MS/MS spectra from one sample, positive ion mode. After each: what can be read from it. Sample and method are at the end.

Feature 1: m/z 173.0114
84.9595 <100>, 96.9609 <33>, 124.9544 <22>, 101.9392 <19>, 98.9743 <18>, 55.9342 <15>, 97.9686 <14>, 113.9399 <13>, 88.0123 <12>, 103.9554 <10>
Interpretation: Reads as inorganic or metal-containing ion. (p = 0.80). Retention 228 s.

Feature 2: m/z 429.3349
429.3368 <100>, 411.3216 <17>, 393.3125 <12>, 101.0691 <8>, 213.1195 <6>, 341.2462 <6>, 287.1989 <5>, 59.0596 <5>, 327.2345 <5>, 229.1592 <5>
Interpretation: Ion formula probably C28H45O3+. Retention 842 s.

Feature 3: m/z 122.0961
122.0962 <100> C8H12N+ (precursor), 107.0722 <16> C7H9N+•, 65.0385 <10> C5H5+ (C3H7N lost), 79.0539 <10> C6H7+ (C2H5N lost), 42.0338 <9> C2H4N+ (C6H8 lost), 106.0660 <8>, 56.9646 <8>, 67.9347 <6>, 67.0544 <4> C5H7+ (C3H5N lost), 81.0695 <4> C6H9+ (C2H3N lost)
Interpretation: [M+H]+ of C8H11N; a weak lead is 2,4,6-Trimethylpyridine, Cc1cc(C)nc(C)c1 or something close to it. (p = 0.51). Retention 544 s.
Candidates for C8H11N [M+H]+, with the chance of each: 0.44 2,4,6-Trimethylpyridine, Cc1cc(C)nc(C)c1; 0.05 2,3,6-trimethylpyridine, Cc1ccc(C)c(C)n1; 0.51 none of these

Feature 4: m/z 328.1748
57.0697 <100> C4H9+, 194.0817 <42> C10H12NO3+, 184.0960 <28> C9H14NO3+, 212.0923 <28> C10H14NO4+, 141.0551 <25> C7H9O3+, 152.0698 <22> C8H10NO2+, 170.0806 <20> C8H12NO3+, 124.0743 <15>, 208.0960 <12> C11H14NO3+, 166.0866 <10> C9H12NO2+
Interpretation: Ion C16H26NO6+, likely [M+H]+ of C16H25NO6; structure open. (p = 0.77). Retention 328 s.

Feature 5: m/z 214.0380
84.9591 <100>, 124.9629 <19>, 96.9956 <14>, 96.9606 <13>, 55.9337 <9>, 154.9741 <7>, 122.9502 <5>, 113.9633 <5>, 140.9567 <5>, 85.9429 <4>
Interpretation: Reads as inorganic or metal-containing ion. (p = 0.65). Retention 234 s.

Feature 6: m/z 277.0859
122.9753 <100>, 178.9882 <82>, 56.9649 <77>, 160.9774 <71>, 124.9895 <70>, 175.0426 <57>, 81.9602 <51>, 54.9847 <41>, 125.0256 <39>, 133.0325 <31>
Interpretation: Probably not a sample metabolite as such: calcium adduct ion, CaC12H17N2O3+. (p = 0.87). Retention 394 s.

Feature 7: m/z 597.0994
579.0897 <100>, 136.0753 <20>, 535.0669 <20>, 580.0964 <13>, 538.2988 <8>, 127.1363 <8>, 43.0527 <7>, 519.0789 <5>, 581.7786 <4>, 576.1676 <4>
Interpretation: Formula candidates: C18H26N2NaO19+ (score 0.09, explains 64%). Mass differences fit H2O to 579.0897. Retention 559 s.

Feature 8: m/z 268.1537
55.0539 <100> C4H7+, 79.0534 <82> C6H7+, 57.0690 <62> C4H9+, 105.0683 <59>, 91.0534 <53> C7H7+, 115.0540 <47> C9H7+, 141.0674 <46>, 176.0710 <43>, 43.0171 <37> C2H3O+, 149.0619 <35>
Interpretation: Ion formula probably C14H22NO4+. (p = 0.72). Retention 468 s.

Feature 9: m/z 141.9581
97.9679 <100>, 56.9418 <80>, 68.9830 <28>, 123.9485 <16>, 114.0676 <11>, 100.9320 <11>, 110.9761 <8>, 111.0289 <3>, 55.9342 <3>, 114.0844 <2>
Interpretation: Reads as inorganic or metal-containing ion. (p = 0.80). Retention 145 s.

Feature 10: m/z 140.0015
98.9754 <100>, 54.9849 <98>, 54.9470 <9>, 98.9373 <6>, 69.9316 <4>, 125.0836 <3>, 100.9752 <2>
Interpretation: Reads as inorganic or metal-containing ion. A better scan would help confirm this. (p = 0.78). Retention 233 s.

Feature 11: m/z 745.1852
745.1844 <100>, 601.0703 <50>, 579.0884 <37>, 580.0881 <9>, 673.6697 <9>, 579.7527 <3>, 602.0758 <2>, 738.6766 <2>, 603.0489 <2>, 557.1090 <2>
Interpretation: Formula candidates: C37H33N2O15+ (score 0.10, explains 54%). Retention 792 s.

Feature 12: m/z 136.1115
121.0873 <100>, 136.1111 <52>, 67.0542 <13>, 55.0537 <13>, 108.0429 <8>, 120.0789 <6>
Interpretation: Fragments with one fitting formula: 67.0542 C5H7+, 55.0537 C4H7+. Retention 750 s.

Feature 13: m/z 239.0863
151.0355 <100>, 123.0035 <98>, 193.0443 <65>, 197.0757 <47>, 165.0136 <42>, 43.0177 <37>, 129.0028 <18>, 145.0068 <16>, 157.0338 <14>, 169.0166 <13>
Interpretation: Mass differences fit C2H2O to 197.0757, C2H6O to 193.0443. Fragments with one fitting formula: 43.0177 C2H3O+. Retention 237 s.

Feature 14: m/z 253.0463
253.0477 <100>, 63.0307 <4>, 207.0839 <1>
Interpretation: Composition C13H10NaO4+; not identified further. Another ion of the same compound would help confirm this. Retention 769 s.

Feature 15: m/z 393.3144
393.3143 <100> C28H41O+ (precursor), 268.1814 <37> C19H24O+•, 57.0695 <11> C4H9+, 289.1575 <9>, 95.0869 <9>, 251.1765 <9>, 55.0538 <8> C4H7+, 69.0686 <8>, 109.1008 <7> C8H13+, 83.0853 <7> C6H11+
Interpretation: Ion formula probably C28H41O+. (p = 0.80). Retention 912 s.
Candidates for C28H44O3 [M+H-2H2O]+, with the chance of each: 0.15 3beta,5alpha-dihydroxyergosta-7,22-dien-6-one, CC(C)C(C)C=CC(C)C1CCC2C3=CC(=O)C4(O)CC(O)CCC4(C)C3CCC21C; 0.85 none of these

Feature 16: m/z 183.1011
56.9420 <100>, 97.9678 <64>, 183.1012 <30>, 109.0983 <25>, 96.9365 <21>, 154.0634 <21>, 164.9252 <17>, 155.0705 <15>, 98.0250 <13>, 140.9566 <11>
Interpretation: Ion formula probably C10H15O3+. Some main peaks are unassigned, so the spectrum may be mixed. Retention 368 s.

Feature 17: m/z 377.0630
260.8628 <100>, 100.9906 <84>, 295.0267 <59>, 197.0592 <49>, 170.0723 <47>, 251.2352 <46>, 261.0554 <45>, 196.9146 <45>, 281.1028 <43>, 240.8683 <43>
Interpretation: Composition C19H14NaO7+; not identified further. Another ion of the same compound would help confirm this. Some main peaks are unassigned, so the spectrum may be mixed. Retention 384 s.

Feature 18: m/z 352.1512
352.1510 <100> C19H23NNaO4+ (precursor), 216.0661 <27> C12H10NO3+, 230.0785 <13> C11H13NNaO3+, 280.1358 <13>, 278.1176 <13> C18H16NO2+ (CH7NaO2 lost), 284.1243 <11> C15H19NNaO3+ (C4H4O lost), 244.0948 <10> C12H15NNaO3+, 237.0856 <8>, 296.1245 <6> C16H19NNaO3+ (C3H4O lost), 267.0486 <5> C13H10NNaO4+•
Interpretation: Ion formula probably C19H23NNaO4+. (p = 0.68). Retention 678 s.
Candidates for C19H23NO4 [M+Na]+, with the chance of each: 0.10 xi-Anomuricine, COc1ccc(CC2NCCc3c2cc(OC)c(OC)c3O)cc1; 0.90 none of these

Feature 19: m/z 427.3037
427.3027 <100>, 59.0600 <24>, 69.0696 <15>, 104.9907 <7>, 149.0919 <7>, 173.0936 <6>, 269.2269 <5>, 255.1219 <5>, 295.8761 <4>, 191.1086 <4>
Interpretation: Fragments with one fitting formula: 149.0919 C5H13N2O3+, 69.0696 C5H9+, 59.0600 C2H7N2+. Retention 736 s.

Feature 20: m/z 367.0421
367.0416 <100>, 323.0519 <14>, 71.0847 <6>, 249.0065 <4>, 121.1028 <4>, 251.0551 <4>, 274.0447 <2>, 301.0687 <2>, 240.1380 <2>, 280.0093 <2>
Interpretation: Mass differences fit CO2 to 323.0519. Fragments with one fitting formula: 71.0847 C5H11+. Retention 380 s.

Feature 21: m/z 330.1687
42.0338 <100> C2H4N+, 112.0383 <96> C5H6NO2+, 138.0174 <89>, 91.0544 <87> C7H7+, 111.0312 <80> C5H5NO2+•, 81.0330 <60> C5H5O+, 81.0692 <56> C6H9+, 116.0599 <53>, 82.0277 <51> C4H4NO+, 41.0377 <47> C3H5+
Interpretation: Ion C19H24NO4+, likely [M+H]+ of C19H23NO4; structure open. (p = 0.79). Retention 678 s.

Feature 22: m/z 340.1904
216.0656 <100> C12H10NO3+, 230.0816 <35> C13H12NO3+, 148.0757 <26> C9H10NO+, 244.0973 <23> C14H14NO3+ (C7H12 lost), 162.0548 <13> C9H8NO2+, 131.0489 <13> C9H7O+, 98.0237 <12> C4H4NO2+, 55.0539 <11> C4H7+, 69.0330 <10> C4H5O+, 146.0597 <7> C9H8NO+
Interpretation: Composition C21H26NO3+; not identified further. A better scan would help confirm this. (p = 0.98). Retention 486 s.

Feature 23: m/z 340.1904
216.0656 <100> C12H10NO3+, 55.0541 <24> C4H7+, 134.0595 <17> C8H8NO+, 107.0474 <16>, 230.0797 <15> C13H12NO3+, 148.0768 <15>, 146.0586 <14>, 69.0330 <14> C4H5O+, 172.0756 <11> C11H10NO+, 226.0844 <11>
Interpretation: Ion formula probably C21H26NO3+. (p = 0.76). Retention 525 s.

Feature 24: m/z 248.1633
124.0387 <100> C6H6NO2+, 248.1642 <89> C15H22NO2+ (precursor), 178.0867 <38> C10H12NO2+ (C5H10 lost), 55.0563 <17>, 153.0809 <16>, 192.1016 <13> C11H14NO2+ (C4H8 lost), 116.8774 <13>, 138.0559 <10>, 112.0378 <7>, 97.1002 <6> C7H13+
Interpretation: Ion C15H22NO2+, likely [M+H]+ of C15H21NO2; structure open. (p = 0.88). Retention 547 s.
Candidates for C15H21NO2 [M+H]+, with the chance of each: 0.32 Ciclonicate, CC1CC(OC(=O)c2cccnc2)CC(C)(C)C1; 0.05 C=CC1CC(C)CC(C)C1c1c(O)cc[nH]c1=O; 0.04 CC1CCC2C(C1)c1c([nH]ccc1=O)OC2(C)C; 0.59 none of these

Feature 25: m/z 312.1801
182.1181 <100> C10H16NO2+, 210.1130 <25> C11H16NO3+, 180.1027 <16>, 160.0754 <15> C10H10NO+, 167.0943 <15> C9H13NO2+•, 87.0440 <13> C4H7O2+, 170.0821 <9>, 212.0912 <8> C10H14NO4+, 151.0729 <8>, 227.1147 <7>
Interpretation: Ion formula probably C16H26NO5+. (p = 0.80). Retention 333 s.

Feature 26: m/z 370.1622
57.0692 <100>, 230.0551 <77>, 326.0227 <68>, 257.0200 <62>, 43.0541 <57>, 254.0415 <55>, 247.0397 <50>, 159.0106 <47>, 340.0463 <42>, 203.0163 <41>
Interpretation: Ion formula probably C19H25NNaO5+. Another ion of the same compound would help confirm this. Some main peaks are unassigned, so the spectrum may be mixed. Retention 600 s.

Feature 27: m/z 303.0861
141.0687 <100>, 213.0552 <88> C13H9O3+ (C3H6O3 lost), 115.0539 <85> C9H7+, 214.0607 <74>, 187.0754 <49> C12H11O2+, 127.0535 <44> C10H7+, 158.0715 <38> C11H10O+•, 173.0598 <37> C11H9O2+, 153.0697 <35> C12H9+, 128.0606 <34>
Interpretation: Ion formula probably C16H15O6+. (p = 0.87). Retention 436 s.

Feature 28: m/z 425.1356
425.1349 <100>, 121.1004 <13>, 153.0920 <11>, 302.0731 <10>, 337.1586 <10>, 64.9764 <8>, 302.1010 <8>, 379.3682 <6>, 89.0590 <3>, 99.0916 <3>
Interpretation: Fragments with one fitting formula: 121.1004 C9H13+, 99.0916 C5H11N2+, 89.0590 C4H9O2+. Retention 556 s.

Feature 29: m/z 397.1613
253.0456 <100> C13H10NaO4+, 271.0450 <13>, 137.0570 <6> C6H10NaO2+, 141.0367 <4>, 159.9744 <4>, 253.1504 <3>
Interpretation: Ion C21H26NaO6+, likely [M+Na]+ of C21H26O6; structure open. (p = 0.70). Retention 770 s.

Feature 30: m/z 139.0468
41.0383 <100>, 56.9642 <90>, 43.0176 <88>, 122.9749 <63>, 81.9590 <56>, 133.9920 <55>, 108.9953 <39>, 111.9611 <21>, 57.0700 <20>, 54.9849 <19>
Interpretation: Fragments with one fitting formula: 43.0176 C2H3O+, 41.0383 C3H5+. Retention 395 s.

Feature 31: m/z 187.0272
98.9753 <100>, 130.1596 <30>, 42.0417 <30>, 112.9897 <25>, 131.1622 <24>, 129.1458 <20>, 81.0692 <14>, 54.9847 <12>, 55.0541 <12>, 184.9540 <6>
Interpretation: Mass differences fit C5H8O4 to 54.9847. Fragments with one fitting formula: 55.0541 C4H7+. Retention 226 s.

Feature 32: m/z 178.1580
134.0967 <100> C9H12N+ (C3H8 lost), 79.0544 <18> C6H7+ (C6H13N lost), 105.0580 <15>, 107.0716 <11>, 115.0527 <5>, 93.0678 <5>, 136.1159 <4>, 161.9734 <3>, 121.0865 <3>, 134.1599 <2>
Interpretation: Ion C12H20N+, likely [M+H]+ of C12H19N; structure open. (p = 0.82). Retention 939 s.

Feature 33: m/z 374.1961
356.1857 <100> C21H26NO4+ (H2O lost), 328.1909 <56> C20H26NO3+ (CH2O2 lost), 338.1756 <22> C21H24NO3+ (2 H2O lost), 204.0655 <11> C11H10NO3+, 221.1168 <8> C13H17O3+, 207.1387 <6> C13H19O2+, 313.1801 <6> C20H25O3+ (CH3NO2 lost), 230.0453 <4> C12H8NO4+, 310.1797 <4> C20H24NO2+ (CH2O2 + H2O lost), 230.0805 <3>
Interpretation: Likely CC=CCC(C)CC(C)C(O)=C1C(=O)NC(C(O)c2ccc(O)cc2)C1=O (C21H27NO5, [M+H]+). (p = 0.83). Retention 563 s.
Candidates for C21H27NO5 [M+H]+, with the chance of each: 0.83 CC=CCC(C)CC(C)C(O)=C1C(=O)NC(C(O)c2ccc(O)cc2)C1=O; 0.17 none of these

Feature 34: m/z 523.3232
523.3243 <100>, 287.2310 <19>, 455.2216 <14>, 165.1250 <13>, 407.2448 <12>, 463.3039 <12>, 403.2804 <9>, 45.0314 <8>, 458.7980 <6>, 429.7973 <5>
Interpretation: Composition C27H48NaO8+; not identified further. A better scan would help confirm this. Retention 830 s.

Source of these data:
Organism or sample type: Aspergillus section Flavi
Instrument: Agilent Quadrupole Time-of-Flight LC/MS
Preparation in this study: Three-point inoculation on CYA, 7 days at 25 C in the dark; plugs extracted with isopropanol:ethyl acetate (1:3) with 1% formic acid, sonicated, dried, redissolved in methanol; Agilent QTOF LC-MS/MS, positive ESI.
This injection: time: 7 days; extract: isopropanol:ethyl acetate (1:3) with 1% formic acid; medium: Czapek yeast agar (CYA); material: agar culture plugs
Data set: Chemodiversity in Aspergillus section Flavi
